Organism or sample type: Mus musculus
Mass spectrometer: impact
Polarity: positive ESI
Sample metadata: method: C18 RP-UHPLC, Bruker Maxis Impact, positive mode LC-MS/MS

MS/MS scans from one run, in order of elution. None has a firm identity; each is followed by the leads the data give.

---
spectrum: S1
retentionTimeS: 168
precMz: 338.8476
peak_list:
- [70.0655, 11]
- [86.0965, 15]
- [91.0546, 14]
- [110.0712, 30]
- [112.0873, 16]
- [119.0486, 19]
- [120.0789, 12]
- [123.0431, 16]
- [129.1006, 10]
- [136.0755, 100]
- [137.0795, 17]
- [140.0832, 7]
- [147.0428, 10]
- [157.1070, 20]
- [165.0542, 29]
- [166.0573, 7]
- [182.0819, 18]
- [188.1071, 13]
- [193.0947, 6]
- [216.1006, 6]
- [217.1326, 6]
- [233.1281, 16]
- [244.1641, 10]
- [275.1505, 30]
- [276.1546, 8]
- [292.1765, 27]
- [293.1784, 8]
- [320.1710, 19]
Low-mass fragments fit 110.0712 C5H8N3+, 91.0546 C7H7+, 86.0965 C5H12N+, 70.0655 C4H8N+.

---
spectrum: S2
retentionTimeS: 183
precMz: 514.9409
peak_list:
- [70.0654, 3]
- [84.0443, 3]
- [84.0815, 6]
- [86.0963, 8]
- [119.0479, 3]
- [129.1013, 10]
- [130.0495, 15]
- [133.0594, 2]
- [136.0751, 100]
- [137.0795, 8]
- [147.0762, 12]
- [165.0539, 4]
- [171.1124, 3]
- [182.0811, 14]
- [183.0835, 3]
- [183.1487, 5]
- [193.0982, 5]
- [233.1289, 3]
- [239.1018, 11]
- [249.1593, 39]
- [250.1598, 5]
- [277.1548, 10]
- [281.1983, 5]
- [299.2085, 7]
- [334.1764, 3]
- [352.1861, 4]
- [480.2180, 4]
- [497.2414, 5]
Low-mass fragments fit 147.0762 C5H11N2O3+, 130.0495 C5H8NO3+, 86.0963 C5H12N+, 84.0815 C5H10N+.

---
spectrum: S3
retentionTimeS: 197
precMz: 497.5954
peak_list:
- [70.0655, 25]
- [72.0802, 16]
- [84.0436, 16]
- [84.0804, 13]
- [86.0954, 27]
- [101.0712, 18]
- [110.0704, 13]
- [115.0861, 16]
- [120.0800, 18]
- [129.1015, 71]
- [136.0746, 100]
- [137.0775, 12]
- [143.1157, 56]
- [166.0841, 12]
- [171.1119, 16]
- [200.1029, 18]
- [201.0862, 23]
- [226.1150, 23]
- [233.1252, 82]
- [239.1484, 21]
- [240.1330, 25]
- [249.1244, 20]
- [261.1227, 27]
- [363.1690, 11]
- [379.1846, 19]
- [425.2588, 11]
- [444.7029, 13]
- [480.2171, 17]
Low-mass fragments fit 115.0861 C5H11N2O+, 101.0712 C4H9N2O+, 84.0804 C5H10N+, 72.0802 C4H10N+, 70.0655 C4H8N+.

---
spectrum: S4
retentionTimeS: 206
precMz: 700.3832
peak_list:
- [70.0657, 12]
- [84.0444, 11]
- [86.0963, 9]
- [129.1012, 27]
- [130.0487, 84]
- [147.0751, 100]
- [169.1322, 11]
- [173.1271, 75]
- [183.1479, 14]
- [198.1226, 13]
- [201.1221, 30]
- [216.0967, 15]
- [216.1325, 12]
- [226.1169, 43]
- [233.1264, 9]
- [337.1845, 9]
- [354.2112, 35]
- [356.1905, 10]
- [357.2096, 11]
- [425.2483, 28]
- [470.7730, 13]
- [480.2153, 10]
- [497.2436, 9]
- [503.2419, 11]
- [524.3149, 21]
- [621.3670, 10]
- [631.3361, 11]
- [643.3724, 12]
Low-mass fragments fit 86.0963 C5H12N+, 84.0444 C4H6NO+, 70.0657 C4H8N+.

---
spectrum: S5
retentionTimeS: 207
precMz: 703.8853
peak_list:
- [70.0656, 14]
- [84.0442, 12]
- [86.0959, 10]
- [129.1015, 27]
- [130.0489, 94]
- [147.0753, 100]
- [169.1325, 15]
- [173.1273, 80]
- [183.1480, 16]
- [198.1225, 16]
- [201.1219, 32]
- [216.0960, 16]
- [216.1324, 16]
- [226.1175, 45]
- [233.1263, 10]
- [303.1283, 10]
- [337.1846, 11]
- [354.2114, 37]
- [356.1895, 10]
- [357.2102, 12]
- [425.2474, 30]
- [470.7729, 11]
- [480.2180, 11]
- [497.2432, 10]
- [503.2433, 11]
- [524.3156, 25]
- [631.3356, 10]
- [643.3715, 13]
Low-mass fragments fit 86.0959 C5H12N+, 84.0442 C4H6NO+, 70.0656 C4H8N+.

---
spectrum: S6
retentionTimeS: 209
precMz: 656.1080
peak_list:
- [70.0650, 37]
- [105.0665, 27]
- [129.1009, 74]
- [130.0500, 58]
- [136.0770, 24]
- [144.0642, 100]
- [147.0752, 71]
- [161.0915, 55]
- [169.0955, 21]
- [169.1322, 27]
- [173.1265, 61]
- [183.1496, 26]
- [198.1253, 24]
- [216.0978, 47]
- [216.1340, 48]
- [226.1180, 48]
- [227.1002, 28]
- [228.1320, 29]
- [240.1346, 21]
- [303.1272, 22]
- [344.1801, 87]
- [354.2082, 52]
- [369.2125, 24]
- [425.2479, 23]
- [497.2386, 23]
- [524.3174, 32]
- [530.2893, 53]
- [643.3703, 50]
Low-mass fragments fit 161.0915 C6H13N2O3+, 130.0500 C5H8NO3+, 70.0650 C4H8N+.

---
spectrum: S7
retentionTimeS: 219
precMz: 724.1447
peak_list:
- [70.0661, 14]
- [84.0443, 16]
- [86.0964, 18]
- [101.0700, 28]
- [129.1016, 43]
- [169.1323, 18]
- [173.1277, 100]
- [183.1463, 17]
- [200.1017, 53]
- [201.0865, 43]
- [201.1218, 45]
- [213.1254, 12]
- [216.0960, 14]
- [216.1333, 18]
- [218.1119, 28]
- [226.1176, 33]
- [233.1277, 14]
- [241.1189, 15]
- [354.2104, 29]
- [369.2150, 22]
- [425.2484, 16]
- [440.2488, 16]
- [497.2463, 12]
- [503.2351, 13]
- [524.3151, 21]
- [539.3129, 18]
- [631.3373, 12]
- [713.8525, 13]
Low-mass fragments fit 86.0964 C5H12N+, 84.0443 C4H6NO+.

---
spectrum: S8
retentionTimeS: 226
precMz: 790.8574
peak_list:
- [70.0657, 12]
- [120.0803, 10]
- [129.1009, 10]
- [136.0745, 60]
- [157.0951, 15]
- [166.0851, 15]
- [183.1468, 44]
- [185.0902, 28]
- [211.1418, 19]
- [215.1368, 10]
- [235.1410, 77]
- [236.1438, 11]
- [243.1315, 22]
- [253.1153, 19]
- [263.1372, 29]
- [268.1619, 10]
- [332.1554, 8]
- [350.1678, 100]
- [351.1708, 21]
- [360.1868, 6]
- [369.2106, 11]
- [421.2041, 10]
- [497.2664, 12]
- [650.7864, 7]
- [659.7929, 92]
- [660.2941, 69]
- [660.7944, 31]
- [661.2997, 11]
Low-mass fragments fit 120.0803 C8H10N+, 70.0657 C4H8N+.
